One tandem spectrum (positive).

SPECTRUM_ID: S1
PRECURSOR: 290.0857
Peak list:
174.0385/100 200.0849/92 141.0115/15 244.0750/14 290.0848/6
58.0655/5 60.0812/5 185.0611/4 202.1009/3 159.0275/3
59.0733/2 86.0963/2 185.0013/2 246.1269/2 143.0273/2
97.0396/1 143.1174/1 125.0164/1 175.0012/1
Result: The ion is C10H13N5NaO4+. This ion alone may not settle the call. Much of the strong signal is not assigned to this ion. Retention 0.5 min.

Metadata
Source given for the study: environmental samples
Acquired on: Q Exactive
Preparation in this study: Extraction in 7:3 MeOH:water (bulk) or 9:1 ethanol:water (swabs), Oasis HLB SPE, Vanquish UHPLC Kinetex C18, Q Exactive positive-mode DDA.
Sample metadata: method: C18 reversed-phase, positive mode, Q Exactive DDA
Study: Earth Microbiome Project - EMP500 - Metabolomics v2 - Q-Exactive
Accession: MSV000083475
